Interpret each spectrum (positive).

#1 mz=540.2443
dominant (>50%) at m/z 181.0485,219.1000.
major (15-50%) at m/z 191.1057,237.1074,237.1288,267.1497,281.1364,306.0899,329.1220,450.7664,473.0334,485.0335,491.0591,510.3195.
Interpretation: Tentative composition C26H38NO11+. Some main peaks are unassigned, so the spectrum may be mixed. It comes off at 171 s.

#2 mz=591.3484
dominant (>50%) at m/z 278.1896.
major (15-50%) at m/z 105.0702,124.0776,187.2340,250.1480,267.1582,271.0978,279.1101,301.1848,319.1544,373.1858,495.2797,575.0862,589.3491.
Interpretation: Small ions: 105.0702 C8H9+. It comes off at 252 s.

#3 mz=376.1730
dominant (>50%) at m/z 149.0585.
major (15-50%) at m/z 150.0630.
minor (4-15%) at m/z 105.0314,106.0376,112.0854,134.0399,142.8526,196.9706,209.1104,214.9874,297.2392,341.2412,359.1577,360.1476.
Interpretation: [M+NH4]+ of C20H22O6, probably Triethylene glycol dibenzoate, O=C(OCCOCCOCCOC(=O)c1ccccc1)c1ccccc1. Class: Benzene and substituted derivatives. This scan alone may not settle the call. It comes off at 338 s.
Ranked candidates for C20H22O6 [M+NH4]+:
Triethylene glycol dibenzoate, O=C(OCCOCCOCCOC(=O)c1ccccc1)c1ccccc1: 0.89
something else: 0.11
Peaks:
149.0585 = C9H9O2+ (piece *CCOC(=O)c1ccccc1)

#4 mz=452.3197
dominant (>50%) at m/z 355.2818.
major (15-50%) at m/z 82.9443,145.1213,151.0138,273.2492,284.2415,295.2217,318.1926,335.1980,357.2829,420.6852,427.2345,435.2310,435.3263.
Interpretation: Tentative composition C22H46NO8+. This scan alone may not settle the call. Some main peaks are unassigned, so the spectrum may be mixed. It comes off at 374 s.

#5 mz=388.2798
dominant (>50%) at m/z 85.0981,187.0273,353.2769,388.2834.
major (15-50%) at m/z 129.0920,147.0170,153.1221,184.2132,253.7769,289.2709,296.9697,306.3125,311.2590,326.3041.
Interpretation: Tentative composition C22H39NNaO3+. This ion alone may not settle the call. Some main peaks are unassigned, so the spectrum may be mixed. It comes off at 374 s.

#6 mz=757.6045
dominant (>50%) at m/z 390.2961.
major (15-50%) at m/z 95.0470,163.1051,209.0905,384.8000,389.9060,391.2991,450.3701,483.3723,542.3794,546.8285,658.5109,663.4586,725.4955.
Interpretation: Tentative composition C44H82N2NaO6+. This ion alone may not settle the call. It comes off at 396 s.

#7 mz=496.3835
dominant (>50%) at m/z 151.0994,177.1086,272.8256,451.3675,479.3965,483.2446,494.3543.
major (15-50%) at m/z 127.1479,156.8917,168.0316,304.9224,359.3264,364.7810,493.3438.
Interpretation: Small ions: 127.1479 C9H19+. It comes off at 445 s.

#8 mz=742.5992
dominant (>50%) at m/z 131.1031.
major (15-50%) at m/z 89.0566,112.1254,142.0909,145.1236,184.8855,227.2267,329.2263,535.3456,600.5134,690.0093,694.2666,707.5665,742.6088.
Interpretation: Small ions: 145.1236 C8H17O2+. It comes off at 508 s.

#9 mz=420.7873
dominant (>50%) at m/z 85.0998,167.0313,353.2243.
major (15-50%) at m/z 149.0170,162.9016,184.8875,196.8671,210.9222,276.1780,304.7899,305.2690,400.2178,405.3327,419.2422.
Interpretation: Small ions: 85.0998 C6H13+. It comes off at 541 s.

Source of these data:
Species: Homo sapiens
MS platform: maXis
Sample: time: week 1.5; material: skin swab, Face; method: C18 positive ESI, maXis Q-TOF; treatment: no beauty products; clinical group: healthy
Dataset: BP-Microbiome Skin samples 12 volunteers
